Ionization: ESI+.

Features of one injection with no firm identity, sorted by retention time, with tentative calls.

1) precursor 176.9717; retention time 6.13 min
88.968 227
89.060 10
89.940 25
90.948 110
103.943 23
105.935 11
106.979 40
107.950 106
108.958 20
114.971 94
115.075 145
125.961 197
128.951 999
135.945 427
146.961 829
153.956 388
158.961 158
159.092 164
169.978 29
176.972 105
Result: Likely inorganic or metal-containing ion.

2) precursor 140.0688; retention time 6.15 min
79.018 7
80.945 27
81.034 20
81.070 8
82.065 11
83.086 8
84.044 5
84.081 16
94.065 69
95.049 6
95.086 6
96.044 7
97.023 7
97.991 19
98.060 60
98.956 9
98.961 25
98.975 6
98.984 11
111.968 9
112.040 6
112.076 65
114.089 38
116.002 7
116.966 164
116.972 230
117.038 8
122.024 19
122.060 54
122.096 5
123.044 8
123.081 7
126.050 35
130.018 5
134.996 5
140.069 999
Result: Likely inorganic or metal-containing ion. This scan alone may not settle the call.

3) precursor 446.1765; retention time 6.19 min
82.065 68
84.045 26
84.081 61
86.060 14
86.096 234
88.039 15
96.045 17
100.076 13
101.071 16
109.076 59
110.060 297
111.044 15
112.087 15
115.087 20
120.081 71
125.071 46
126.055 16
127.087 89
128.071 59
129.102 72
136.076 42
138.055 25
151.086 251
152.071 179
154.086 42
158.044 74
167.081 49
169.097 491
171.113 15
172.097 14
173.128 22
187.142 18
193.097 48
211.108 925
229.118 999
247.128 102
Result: Formula candidates: C18H28N3O10+ (100% of fragment height). Small ions: 152.071 C8H10NO2+, 120.081 C8H10N+, 109.076 C6H9N2+, 86.096 C5H12N+, 84.081 C5H10N+, 82.065 C5H8N+. Commonly read as 86.096 (leucine or isoleucine immonium), though other structures fit.

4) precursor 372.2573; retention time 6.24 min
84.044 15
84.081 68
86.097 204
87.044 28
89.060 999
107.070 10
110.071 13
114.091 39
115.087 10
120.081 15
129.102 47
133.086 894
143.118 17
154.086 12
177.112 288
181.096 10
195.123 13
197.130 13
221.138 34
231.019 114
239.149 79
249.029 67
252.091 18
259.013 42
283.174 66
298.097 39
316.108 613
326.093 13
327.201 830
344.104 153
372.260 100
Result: Tentative composition C16H38NO8+. Likely class: Organooxygen compounds.
Peak assignments: 89.060: C4H9O2+; 133.086: C6H13O3+; 177.112: C8H17O4+ (C8H21NO4 lost); 239.149: C10H23O6+ (C6H15NO2 lost); 283.174: C12H27O7+ (C4H11NO lost); 327.201: C14H31O8+ (C2H7N lost); 372.260: C16H38NO8+ (precursor)

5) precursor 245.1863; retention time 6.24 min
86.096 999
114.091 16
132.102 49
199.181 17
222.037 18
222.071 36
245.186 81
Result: [M+H]+ of C12H24N2O3; a weak lead is Leucylleucine, CC(C)CC(N)C(=O)NC(CC(C)C)C(=O)O or something close to it. Likely class: Carboxylic acids and derivatives.
Peak assignments: 86.096: C5H12N+ (C7H13NO3 lost); 132.102: C6H14NO2+ (C6H11NO lost); 245.186: C12H25N2O3+ (precursor)
Candidates for C12H24N2O3 [M+H]+, with the chance of each: 0.55 Leucylleucine, CC(C)CC(N)C(=O)NC(CC(C)C)C(=O)O; 0.05 H-Leu-Ile-OH, CCC(C)C(NC(=O)C(N)CC(C)C)C(=O)O; 0.04 H-Ile-Leu-OH, CCC(C)C(N)C(=O)NC(CC(C)C)C(=O)O; 0.03 Isoleucylisoleucine, CCC(C)C(N)C(=O)NC(C(=O)O)C(C)CC; 0.33 other

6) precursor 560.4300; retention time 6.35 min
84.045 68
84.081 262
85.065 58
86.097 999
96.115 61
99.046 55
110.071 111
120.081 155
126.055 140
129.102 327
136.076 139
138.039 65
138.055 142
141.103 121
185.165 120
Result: Small ions: 141.103 C7H13N2O+, 120.081 C8H10N+, 86.097 C5H12N+, 84.081 C5H10N+, 84.045 C4H6NO+. Commonly read as 120.081 (phenylalanine immonium), 86.097 (leucine or isoleucine immonium), 84.081 (lysine or pipecolate immonium), though other structures fit.

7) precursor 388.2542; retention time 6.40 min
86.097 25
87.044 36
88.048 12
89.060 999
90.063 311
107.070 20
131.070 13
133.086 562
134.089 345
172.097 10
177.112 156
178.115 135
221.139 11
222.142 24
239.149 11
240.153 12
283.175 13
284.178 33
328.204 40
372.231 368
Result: [M+NH4]+ of C16H34O9, probably Octaethylene glycol, OCCOCCOCCOCCOCCOCCOCCOCCO. Likely class: Organooxygen compounds.
Peak assignments: 89.060: C4H9O2+ from *CCOCCO; 133.086: C6H13O3+ from *CCOCCOCCO; 177.112: C8H17O4+ from *CCOCCOCCOCCO
Candidates for C16H34O9 [M+NH4]+, with the chance of each: 0.79 Octaethylene glycol, OCCOCCOCCOCCOCCOCCOCCOCCO; 0.21 other

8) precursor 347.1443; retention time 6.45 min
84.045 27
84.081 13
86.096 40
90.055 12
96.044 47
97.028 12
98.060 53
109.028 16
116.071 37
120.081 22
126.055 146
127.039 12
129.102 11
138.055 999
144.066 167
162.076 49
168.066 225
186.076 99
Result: Tentatively (NAM)-A, CC(=O)NC1C(O)OC(CO)C(O)C1OC(C)C(=O)NC(C)C(=O)O (C14H24N2O9, [M+H-H2O]+). Likely class: Organooxygen compounds.
Peak assignments: 96.044: C5H6NO+; 98.060: C5H8NO+; 126.055: C6H8NO2+; 138.055: C7H8NO2+; 144.066: C6H10NO3+; 162.076: C6H12NO4+ (C8H11NO4 lost); 168.066: C8H10NO3+ (C6H13NO5 lost); 186.076: C8H12NO4+ (C6H11NO4 lost)
Candidates for C14H24N2O9 [M+H-H2O]+, with the chance of each: 0.51 (NAM)-A, CC(=O)NC1C(O)OC(CO)C(O)C1OC(C)C(=O)NC(C)C(=O)O; 0.49 other

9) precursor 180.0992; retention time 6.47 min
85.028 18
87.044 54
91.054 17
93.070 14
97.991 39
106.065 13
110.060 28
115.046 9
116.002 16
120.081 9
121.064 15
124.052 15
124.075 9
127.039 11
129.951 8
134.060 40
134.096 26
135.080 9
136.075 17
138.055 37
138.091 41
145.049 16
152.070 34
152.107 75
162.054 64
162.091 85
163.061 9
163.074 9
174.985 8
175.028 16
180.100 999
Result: Small ions: 106.065 C7H8N+, 87.044 C4H7O2+, 85.028 C4H5O2+.

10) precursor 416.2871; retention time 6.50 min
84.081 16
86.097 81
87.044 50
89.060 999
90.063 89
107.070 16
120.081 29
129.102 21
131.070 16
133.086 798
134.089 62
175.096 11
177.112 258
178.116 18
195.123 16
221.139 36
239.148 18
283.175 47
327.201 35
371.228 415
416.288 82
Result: Likely formula C18H38O9 ([M+NH4]+, ion C18H42NO9+). Likely class: Organooxygen compounds.
Peak assignments: 87.044: C4H7O2+; 89.060: C4H9O2+; 133.086: C6H13O3+; 177.112: C8H17O4+; 283.175: C12H27O7+ (C6H15NO2 lost); 371.228: C16H35O9+ (C2H7N lost); 416.288: C18H42NO9+ (precursor)
Candidates for C18H38O9 [M+NH4]+, with the chance of each: 0.41 3,6,9,12,15,18,21,24-octaoxahexacosan-1-ol, CCOCCOCCOCCOCCOCCOCCOCCOCCO; 0.59 other

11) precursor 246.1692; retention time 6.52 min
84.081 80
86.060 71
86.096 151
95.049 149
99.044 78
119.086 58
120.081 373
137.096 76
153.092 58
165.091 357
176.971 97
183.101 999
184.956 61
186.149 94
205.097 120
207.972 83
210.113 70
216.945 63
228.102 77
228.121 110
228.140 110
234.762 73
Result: Tentative composition C12H24NO4+.
Peak assignments: 84.081: C5H10N+ (C7H14O4 lost); 86.060: C4H8NO+ (C8H16O3 lost); 86.096: C5H12N+ (C7H12O4 lost); 95.049: C6H7O+ (C6H17NO3 lost); 99.044: C5H7O2+ (C7H17NO2 lost); 119.086: C9H11+ (C3H13NO4 lost); 120.081: C8H10N+ (C4H14O4 lost); 137.096: C9H13O+ (C3H11NO3 lost); 153.092: C9H13O2+ (C3H11NO2 lost); 165.091: C10H13O2+ (C2H11NO2 lost); 183.101: C10H15O3+ (C2H9NO lost); 186.149: C10H20NO2+ (C2H4O2 lost)

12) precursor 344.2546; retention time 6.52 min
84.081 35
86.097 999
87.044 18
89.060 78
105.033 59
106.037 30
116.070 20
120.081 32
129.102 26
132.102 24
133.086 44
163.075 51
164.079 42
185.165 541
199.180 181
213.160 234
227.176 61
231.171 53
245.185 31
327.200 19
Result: [M+H]+ of C17H33N3O4; a weak lead is Val-Leu-Ile, CCC(C)C(NC(=O)C(CC(C)C)NC(=O)C(N)C(C)C)C(=O)O or something close to it. Likely class: Polypeptides.
Peak assignments: 86.097: C5H12N+; 105.033: C7H5O+; 163.075: C10H11O2+ (C7H23N3O2 lost); 185.165: C10H21N2O+ (C7H13NO3 lost); 199.180: C11H23N2O+ (C6H11NO3 lost); 213.160: C11H21N2O2+ (C6H13NO2 lost); 227.176: C12H23N2O2+ (C5H11NO2 lost); 231.171: C11H23N2O3+ (C6H11NO lost)

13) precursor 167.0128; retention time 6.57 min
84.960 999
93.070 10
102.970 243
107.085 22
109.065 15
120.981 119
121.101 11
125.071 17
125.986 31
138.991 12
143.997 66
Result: Likely inorganic or metal-containing ion.

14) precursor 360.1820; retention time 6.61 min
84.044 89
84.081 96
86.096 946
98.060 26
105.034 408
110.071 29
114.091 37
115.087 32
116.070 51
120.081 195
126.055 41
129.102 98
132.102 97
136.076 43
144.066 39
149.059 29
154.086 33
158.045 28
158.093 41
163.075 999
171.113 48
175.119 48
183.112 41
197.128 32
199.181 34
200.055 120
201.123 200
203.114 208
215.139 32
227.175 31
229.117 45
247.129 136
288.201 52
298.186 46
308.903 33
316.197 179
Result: Tentative composition C20H26NO5+. This scan alone may not settle the call.
Peak assignments: 105.034: C7H5O+; 163.075: C10H11O2+ (C10H15NO3 lost); 200.055: C8H10NO5+ (C12H16 lost)

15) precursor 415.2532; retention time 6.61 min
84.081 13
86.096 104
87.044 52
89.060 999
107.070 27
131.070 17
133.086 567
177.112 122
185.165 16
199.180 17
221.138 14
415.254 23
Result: Small ions: 89.060 C4H9O2+, 87.044 C4H7O2+, 86.096 C5H12N+. Commonly read as 89.060 (polyethylene glycol unit), though other structures fit.

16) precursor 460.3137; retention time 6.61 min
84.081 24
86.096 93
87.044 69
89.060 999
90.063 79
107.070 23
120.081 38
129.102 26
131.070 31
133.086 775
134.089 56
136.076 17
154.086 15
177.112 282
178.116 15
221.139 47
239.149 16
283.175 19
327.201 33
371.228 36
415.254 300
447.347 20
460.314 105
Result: Tentatively PEG-10EO, CCOCCOCCOCCOCCOCCOCCOCCOCCOCCO (C20H42O10, [M+NH4]+). Likely class: Organooxygen compounds.
Peak assignments: 87.044: C4H7O2+; 89.060: C4H9O2+; 133.086: C6H13O3+; 177.112: C8H17O4+; 221.139: C10H21O5+; 415.254: C18H39O10+ (C2H7N lost); 460.314: C20H46NO10+ (precursor)
Candidates for C20H42O10 [M+NH4]+, with the chance of each: 0.54 PEG-10EO, CCOCCOCCOCCOCCOCCOCCOCCOCCOCCO; 0.46 other
